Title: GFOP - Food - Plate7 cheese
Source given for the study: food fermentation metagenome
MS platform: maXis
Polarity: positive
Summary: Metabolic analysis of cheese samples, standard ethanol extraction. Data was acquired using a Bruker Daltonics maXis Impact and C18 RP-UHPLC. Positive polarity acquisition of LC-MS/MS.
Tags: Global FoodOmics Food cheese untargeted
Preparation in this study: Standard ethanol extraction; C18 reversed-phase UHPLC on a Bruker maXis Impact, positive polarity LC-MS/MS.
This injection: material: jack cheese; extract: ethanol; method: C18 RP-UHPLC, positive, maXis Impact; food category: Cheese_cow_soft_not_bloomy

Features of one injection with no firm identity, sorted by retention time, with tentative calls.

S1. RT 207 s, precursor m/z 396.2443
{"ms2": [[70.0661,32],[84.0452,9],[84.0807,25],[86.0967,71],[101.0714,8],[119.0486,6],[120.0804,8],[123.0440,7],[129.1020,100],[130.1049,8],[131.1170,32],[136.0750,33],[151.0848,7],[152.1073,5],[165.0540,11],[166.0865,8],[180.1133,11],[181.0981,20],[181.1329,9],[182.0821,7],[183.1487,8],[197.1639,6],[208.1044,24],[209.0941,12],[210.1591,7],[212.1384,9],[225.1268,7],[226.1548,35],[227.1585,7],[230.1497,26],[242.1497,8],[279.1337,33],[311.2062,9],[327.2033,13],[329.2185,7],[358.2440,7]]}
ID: Low-mass fragments fit 166.0865 C9H12NO2+, 152.1073 C9H14NO+, 123.0440 C7H7O2+, 120.0804 C8H10N+, 86.0967 C5H12N+, 84.0807 C5H10N+. Possible markers: 86.0967 (leucine or isoleucine immonium), 84.0807 (lysine or pipecolate immonium). Formula: undetermined. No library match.

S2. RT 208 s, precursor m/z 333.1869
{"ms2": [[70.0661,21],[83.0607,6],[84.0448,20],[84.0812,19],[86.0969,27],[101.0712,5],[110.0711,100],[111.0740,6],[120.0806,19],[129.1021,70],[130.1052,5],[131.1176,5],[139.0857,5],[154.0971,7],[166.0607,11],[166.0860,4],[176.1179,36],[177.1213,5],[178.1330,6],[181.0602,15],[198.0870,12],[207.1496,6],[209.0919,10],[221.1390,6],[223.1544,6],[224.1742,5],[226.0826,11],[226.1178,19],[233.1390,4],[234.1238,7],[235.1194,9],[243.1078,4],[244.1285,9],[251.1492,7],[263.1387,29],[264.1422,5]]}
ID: Low-mass fragments fit 154.0971 C7H12N3O+, 120.0806 C8H10N+, 110.0711 C5H8N3+, 86.0969 C5H12N+, 84.0448 C4H6NO+, 83.0607 C4H7N2+. Possible markers: 120.0806 (phenylalanine immonium), 110.0711 (histidine immonium), 86.0969 (leucine or isoleucine immonium). Formula: undetermined. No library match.

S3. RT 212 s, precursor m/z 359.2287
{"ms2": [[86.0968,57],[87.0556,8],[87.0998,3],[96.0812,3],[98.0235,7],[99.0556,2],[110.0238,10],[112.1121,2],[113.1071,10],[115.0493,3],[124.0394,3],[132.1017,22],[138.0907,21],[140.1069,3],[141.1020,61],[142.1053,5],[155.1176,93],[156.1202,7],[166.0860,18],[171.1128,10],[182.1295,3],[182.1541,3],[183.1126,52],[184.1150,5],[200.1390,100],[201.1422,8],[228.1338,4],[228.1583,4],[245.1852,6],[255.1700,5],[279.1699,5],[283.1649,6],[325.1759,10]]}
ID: Likely formula C16H30N4O5 ([M+H]+, ion C16H31N4O5+). Likely class: Polypeptides.
Structure candidates for C16H30N4O5 [M+H]+, most likely first: Asn-Leu-Leu, CC(C)CC(NC(=O)C(CC(C)C)NC(=O)C(N)CC(N)=O)C(=O)O: 0.30; other: 0.70
Peak formulas, by exact mass: 86.0968 C5H12N+; 87.0556 C3H7N2O+; 98.0235 C4H4NO2+; 110.0238 C5H4NO2+; 113.1071 C6H13N2+; 132.1017 C6H14NO2+; 138.0907 C8H12NO+; 141.1020 C7H13N2O+; 155.1176 C8H15N2O+; 166.0860 C9H12NO2+; 171.1128 C8H15N2O2+; 183.1126 C9H15N2O2+; 200.1390 C9H18N3O2+; 228.1338 C10H18N3O3+; 245.1852 C12H25N2O3+; 255.1700 C13H23N2O3+; 279.1699 C15H23N2O3+ (loss of CH8N2O2); 283.1649 C14H23N2O4+ (loss of C2H8N2O)

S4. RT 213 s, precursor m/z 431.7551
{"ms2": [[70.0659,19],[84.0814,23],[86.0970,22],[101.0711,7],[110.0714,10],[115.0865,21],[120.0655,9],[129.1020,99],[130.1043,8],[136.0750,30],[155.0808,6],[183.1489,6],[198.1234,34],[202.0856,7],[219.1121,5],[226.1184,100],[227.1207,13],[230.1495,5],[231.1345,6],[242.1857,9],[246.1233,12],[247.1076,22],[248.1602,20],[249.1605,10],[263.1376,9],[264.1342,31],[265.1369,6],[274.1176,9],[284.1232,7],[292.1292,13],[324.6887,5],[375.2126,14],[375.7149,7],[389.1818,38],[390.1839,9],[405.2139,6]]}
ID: Low-mass fragments fit 120.0655 C4H10NO3+, 115.0865 C5H11N2O+, 110.0714 C5H8N3+, 101.0711 C4H9N2O+. Formula: undetermined. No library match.

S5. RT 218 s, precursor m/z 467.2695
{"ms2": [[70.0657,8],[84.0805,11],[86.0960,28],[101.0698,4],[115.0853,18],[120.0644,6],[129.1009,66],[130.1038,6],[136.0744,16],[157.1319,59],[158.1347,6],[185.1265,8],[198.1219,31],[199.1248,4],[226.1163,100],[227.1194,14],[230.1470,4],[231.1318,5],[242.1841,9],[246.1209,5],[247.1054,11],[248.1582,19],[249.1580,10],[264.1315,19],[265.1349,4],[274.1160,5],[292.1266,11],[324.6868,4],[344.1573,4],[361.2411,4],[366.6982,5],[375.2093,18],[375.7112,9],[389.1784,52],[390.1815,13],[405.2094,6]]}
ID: Low-mass fragments fit 86.0960 C5H12N+, 84.0805 C5H10N+. Possible markers: 86.0960 (leucine or isoleucine immonium). Formula: undetermined. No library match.

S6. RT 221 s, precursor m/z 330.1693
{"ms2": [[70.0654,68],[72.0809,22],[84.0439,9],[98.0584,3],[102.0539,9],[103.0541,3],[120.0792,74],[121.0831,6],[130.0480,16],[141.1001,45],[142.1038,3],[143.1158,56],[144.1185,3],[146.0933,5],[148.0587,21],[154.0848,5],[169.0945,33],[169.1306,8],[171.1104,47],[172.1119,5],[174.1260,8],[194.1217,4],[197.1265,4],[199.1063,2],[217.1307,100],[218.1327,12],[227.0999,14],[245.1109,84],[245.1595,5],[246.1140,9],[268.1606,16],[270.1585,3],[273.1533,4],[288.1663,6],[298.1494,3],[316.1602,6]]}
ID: Low-mass fragments fit 72.0809 C4H10N+, 70.0654 C4H8N+. Possible markers: 70.0654 (proline immonium). Formula: undetermined. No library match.

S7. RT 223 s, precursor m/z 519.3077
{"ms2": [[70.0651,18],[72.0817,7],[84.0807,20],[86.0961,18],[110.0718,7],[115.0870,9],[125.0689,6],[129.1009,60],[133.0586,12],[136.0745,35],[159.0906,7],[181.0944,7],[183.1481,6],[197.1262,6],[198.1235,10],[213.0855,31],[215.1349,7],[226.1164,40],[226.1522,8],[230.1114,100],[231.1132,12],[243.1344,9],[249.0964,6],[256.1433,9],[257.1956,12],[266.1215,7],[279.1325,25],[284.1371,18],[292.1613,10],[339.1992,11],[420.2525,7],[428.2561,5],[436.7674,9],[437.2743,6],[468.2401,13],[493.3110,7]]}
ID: Low-mass fragments fit 115.0870 C5H11N2O+, 86.0961 C5H12N+, 84.0807 C5H10N+, 70.0651 C4H8N+. Possible markers: 86.0961 (leucine or isoleucine immonium), 84.0807 (lysine or pipecolate immonium), 70.0651 (proline immonium). Formula: undetermined. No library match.

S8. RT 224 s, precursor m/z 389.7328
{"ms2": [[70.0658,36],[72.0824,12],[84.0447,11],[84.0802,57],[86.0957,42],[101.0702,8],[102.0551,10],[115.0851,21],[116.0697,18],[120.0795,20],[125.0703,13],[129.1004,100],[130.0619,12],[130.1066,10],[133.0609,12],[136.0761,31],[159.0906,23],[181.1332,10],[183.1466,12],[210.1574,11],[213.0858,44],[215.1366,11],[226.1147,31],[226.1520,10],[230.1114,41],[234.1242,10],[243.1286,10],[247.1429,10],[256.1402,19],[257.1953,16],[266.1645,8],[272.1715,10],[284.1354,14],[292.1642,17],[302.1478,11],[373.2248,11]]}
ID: Low-mass fragments fit 136.0761 C8H10NO+, 102.0551 C4H8NO2+, 84.0447 C4H6NO+. Possible markers: 136.0761 (tyrosine immonium). Formula: undetermined. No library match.

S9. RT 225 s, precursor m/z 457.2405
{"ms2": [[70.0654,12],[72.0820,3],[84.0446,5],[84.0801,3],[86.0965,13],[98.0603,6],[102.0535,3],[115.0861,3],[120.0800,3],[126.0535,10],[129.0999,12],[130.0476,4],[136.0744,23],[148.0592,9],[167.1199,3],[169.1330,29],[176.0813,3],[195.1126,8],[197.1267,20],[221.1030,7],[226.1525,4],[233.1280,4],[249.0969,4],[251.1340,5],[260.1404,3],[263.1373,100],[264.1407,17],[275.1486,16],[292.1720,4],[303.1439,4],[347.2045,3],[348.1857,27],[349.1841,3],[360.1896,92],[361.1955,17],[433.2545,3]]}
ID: Tentative composition C19H33N6O7+. The call may need more than this one scan.
Peak formulas, by exact mass: 70.0654 C4H8N+; 84.0446 C4H6NO+; 86.0965 C5H12N+; 98.0603 C5H8NO+; 126.0535 C4H6N4O+•; 136.0744 C6H8N4+•; 169.1330 C9H17N2O+; 195.1126 C10H15N2O2+; 197.1267 C8H15N5O+•; 221.1030 C10H13N4O2+; 251.1340 C8H19N4O5+; 263.1373 C12H17N5O2+•; 275.1486 C13H23O6+

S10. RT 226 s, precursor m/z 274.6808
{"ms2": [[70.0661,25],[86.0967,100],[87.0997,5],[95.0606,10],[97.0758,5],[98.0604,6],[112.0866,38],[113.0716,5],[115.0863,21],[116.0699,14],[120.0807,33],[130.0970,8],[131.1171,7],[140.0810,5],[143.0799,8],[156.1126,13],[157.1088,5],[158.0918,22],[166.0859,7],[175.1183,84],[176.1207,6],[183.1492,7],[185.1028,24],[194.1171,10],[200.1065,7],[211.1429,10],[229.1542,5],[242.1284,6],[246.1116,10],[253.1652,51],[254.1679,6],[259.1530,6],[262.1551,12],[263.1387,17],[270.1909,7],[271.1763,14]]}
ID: Formula: undetermined. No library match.

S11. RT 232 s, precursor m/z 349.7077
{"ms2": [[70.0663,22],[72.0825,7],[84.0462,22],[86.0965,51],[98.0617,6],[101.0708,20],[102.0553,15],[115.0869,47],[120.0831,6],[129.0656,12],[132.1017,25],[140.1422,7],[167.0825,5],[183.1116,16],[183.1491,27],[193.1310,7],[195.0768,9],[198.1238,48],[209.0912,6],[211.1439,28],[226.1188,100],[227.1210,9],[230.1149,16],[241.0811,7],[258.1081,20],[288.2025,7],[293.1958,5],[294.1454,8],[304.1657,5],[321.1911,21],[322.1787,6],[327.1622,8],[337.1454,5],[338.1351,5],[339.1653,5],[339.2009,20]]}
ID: Low-mass fragments fit 132.1017 C6H14NO2+, 129.0656 C5H9N2O2+, 115.0869 C5H11N2O+, 102.0553 C4H8NO2+, 101.0708 C4H9N2O+, 86.0965 C5H12N+. Possible markers: 86.0965 (leucine or isoleucine immonium). Formula: undetermined. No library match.

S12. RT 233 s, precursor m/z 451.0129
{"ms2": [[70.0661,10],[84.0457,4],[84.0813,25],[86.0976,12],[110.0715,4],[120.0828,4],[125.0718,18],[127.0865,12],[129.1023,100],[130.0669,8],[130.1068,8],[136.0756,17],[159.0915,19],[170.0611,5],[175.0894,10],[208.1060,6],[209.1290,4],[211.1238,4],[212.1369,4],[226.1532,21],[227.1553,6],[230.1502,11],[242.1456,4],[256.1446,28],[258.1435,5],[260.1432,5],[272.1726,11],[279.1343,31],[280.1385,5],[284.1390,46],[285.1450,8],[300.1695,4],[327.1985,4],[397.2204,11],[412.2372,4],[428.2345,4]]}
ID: Low-mass fragments fit 159.0915 C10H11N2+, 136.0756 C8H10NO+, 127.0865 C6H11N2O+. Possible markers: 159.0915 (tryptophan immonium), 136.0756 (tyrosine immonium). Formula: undetermined. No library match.

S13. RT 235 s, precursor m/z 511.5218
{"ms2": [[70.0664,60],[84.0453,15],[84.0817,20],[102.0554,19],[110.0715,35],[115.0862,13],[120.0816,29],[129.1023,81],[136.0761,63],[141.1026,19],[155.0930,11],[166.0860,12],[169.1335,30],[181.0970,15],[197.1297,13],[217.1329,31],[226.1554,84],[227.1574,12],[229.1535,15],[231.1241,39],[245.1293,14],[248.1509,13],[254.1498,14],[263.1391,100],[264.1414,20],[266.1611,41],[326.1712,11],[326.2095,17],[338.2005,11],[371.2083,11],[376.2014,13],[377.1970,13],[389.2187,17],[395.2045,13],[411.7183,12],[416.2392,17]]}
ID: Low-mass fragments fit 169.1335 C9H17N2O+, 155.0930 C6H11N4O+, 141.1026 C7H13N2O+, 136.0761 C8H10NO+, 115.0862 C5H11N2O+, 110.0715 C5H8N3+. Possible markers: 136.0761 (tyrosine immonium), 110.0715 (histidine immonium). Formula: undetermined. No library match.

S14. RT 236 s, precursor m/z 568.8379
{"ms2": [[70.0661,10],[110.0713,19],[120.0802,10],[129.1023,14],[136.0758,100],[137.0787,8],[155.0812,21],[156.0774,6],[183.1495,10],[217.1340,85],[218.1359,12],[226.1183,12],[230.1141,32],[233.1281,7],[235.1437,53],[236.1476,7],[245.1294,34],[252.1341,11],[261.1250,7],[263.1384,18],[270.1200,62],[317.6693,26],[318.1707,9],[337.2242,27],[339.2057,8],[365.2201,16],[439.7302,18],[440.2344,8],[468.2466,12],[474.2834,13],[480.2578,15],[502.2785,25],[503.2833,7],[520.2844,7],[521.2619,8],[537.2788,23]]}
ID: Low-mass fragments fit 155.0812 C7H11N2O2+, 136.0758 C8H10NO+, 110.0713 C5H8N3+. Possible markers: 136.0758 (tyrosine immonium), 110.0713 (histidine immonium). Formula: undetermined. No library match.

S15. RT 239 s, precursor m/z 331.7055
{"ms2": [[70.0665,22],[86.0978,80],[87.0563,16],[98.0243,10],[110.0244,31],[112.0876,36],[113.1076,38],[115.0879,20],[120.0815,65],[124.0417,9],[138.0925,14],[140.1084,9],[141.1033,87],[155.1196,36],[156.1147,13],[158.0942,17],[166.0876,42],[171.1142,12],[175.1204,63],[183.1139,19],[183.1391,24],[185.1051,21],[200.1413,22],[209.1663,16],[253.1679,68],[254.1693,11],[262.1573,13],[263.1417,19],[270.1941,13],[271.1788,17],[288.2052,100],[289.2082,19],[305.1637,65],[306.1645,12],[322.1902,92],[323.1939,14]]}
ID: Low-mass fragments fit 113.1076 C6H13N2+. Formula: undetermined. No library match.

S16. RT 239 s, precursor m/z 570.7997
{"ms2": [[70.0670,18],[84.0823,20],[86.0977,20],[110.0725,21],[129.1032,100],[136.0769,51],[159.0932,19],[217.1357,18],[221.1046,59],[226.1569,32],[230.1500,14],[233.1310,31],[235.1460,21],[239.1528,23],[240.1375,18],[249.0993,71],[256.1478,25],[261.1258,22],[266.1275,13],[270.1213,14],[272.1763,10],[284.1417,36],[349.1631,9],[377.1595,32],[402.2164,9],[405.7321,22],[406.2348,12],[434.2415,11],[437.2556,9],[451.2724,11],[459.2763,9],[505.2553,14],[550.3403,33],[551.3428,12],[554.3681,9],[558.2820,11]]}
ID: Formula: undetermined. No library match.
